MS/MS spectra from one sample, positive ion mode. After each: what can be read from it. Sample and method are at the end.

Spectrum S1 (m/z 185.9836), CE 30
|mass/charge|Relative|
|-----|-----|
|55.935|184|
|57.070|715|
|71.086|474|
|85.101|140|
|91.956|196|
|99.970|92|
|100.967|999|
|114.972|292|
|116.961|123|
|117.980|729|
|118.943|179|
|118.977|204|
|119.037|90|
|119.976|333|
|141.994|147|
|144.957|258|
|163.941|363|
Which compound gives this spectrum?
Likely inorganic or metal-containing ion. The spectrum may be mixed. Observed at 5.2 min.

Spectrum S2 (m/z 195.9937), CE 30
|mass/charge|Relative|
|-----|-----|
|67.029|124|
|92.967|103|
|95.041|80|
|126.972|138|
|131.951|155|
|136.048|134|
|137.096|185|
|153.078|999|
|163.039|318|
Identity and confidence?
Unknown. Observed at 5.2 min.

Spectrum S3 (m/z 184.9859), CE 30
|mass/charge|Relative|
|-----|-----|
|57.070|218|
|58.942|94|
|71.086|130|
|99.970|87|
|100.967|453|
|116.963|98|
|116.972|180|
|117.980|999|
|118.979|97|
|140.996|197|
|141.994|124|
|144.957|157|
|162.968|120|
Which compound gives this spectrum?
Likely inorganic or metal-containing ion. Observed at 5.2 min.

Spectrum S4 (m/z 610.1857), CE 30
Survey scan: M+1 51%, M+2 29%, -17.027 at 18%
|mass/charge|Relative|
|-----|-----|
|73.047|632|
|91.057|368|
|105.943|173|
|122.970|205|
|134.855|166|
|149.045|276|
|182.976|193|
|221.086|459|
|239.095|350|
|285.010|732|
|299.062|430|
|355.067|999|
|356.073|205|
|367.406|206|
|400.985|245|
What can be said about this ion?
Likely siloxane background ion. Observed at 5.2 min.

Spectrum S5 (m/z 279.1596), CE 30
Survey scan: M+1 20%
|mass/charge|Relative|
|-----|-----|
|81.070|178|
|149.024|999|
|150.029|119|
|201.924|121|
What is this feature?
C16H23O4+; most likely C16H22O4 as [M+H]+. No structure assigned. Class: Benzene and substituted derivatives. Observed at 5.2 min.
Peaks: 81.070 = C6H9+; 149.024 = C8H5O3+
Structure candidates for C16H22O4 [M+H]+, most likely first: Dibutyl phthalate, CCCCOC(=O)c1ccccc1C(=O)OCCCC, p=30%; Diisobutyl phthalate, CC(C)COC(=O)c1ccccc1C(=O)OCC(C)C, p=8%; Octyl hydrogen phthalate, CCCCCCCCOC(=O)c1ccccc1C(=O)O, p=5%; something else, p=57%

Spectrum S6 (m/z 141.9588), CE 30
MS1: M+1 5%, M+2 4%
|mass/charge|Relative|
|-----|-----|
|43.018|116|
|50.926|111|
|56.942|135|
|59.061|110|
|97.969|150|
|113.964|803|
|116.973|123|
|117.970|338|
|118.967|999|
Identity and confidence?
Likely inorganic or metal-containing ion. Observed at 5.2 min.

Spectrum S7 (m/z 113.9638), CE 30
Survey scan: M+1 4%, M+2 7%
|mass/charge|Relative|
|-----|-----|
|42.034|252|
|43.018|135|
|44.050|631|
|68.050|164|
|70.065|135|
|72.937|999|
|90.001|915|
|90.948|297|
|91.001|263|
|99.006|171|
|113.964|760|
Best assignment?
Reads as iron adduct ion (FeC2H4NO+). A better scan would help confirm this. Observed at 5.2 min.

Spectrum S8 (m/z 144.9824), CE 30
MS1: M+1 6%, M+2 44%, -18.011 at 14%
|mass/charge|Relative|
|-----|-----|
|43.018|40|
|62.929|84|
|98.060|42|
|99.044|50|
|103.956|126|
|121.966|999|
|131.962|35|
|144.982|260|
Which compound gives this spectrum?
Likely inorganic or metal-containing ion. Observed at 5.2 min.

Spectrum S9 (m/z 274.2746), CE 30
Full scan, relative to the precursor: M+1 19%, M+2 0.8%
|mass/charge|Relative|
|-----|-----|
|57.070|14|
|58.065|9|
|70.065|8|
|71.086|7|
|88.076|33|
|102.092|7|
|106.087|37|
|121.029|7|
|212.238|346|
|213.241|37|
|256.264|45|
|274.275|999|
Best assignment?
[M+H]+ of C16H35NO2; a weak lead is Lauryldiethanolamine, CCCCCCCCCCCCN(CCO)CCO or something close to it. Class: Organonitrogen compounds. Observed at 5.2 min.
Peaks: 57.070 = C4H9+; 88.076 = C4H10NO+; 106.087 = C4H12NO2+; 212.238 = C14H30N+; 256.264 = C16H34NO+; 274.275 = precursor
Structure candidates for C16H35NO2 [M+H]+, most likely first: Lauryldiethanolamine, CCCCCCCCCCCCN(CCO)CCO, p=69%; something else, p=31%

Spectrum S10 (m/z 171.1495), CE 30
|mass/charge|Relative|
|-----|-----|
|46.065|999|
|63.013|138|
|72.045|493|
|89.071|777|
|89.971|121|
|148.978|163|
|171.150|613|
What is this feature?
[M+H]+ of C9H18N2O, probably 3-Cyclohexyl-1,1-dimethylurea, CN(C)C(=O)NC1CCCCC1. Observed at 5.2 min.
Peaks: 46.065 = C2H8N+; 72.045 = C3H6NO+; 89.071 = C3H9N2O+; 171.150 = precursor
Structure candidates for C9H18N2O [M+H]+, most likely first: 3-Cyclohexyl-1,1-dimethylurea, CN(C)C(=O)NC1CCCCC1, p=88%; something else, p=12%

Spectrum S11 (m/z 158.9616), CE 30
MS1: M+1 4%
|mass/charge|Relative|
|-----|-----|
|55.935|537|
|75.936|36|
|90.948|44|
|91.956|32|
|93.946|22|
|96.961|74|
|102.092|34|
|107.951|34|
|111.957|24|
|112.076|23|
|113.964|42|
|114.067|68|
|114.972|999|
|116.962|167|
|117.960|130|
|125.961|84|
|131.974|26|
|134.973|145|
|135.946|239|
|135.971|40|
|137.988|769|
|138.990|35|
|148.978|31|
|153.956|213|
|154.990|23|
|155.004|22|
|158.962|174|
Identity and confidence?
Likely inorganic or metal-containing ion. Observed at 5.2 min.

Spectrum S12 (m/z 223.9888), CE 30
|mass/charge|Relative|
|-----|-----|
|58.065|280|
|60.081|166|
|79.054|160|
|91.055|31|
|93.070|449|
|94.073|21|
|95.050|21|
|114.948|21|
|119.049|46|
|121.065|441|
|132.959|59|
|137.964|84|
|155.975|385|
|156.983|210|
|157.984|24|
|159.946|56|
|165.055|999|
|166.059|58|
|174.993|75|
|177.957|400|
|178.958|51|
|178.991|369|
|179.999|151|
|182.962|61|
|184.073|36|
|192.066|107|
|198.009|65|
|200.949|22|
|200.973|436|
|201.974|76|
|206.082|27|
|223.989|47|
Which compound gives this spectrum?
Neutral losses: CO2 to 179.999. Observed at 5.2 min.

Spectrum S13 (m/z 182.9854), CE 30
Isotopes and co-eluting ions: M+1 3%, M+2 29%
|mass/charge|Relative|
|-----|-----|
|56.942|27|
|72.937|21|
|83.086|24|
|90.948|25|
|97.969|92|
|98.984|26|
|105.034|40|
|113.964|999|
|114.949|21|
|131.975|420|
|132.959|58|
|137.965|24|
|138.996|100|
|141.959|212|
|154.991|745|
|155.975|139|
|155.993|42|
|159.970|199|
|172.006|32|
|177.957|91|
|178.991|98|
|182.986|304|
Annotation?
Likely inorganic or metal-containing ion. Observed at 5.2 min.

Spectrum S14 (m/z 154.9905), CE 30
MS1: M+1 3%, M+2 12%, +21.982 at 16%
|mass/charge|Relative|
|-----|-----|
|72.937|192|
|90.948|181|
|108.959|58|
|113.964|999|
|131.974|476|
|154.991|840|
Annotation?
Likely inorganic or metal-containing ion. Observed at 5.1 min.

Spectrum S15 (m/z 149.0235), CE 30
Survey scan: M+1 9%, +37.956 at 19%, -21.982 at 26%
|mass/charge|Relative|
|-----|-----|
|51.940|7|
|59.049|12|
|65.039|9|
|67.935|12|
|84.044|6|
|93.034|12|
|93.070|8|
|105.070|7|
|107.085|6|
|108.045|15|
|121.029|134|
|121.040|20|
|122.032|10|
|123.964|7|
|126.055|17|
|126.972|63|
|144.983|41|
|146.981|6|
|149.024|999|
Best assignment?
The ion is C8H5O3+. May be an in-source fragment. Observed at 5.2 min.

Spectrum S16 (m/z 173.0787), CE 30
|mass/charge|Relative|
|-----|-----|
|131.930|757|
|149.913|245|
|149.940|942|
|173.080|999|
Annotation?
Likely inorganic or metal-containing ion. A better scan would help confirm this. The spectrum may be mixed. Observed at 5.2 min.

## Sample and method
Species: Thermus thermophilus
Instrument: Thermo Orbitrap Exploris 120
Strain: isolate AR1
Material: sterilized milk culture
Group: thermophile
Method: positive ion mode
Treatment: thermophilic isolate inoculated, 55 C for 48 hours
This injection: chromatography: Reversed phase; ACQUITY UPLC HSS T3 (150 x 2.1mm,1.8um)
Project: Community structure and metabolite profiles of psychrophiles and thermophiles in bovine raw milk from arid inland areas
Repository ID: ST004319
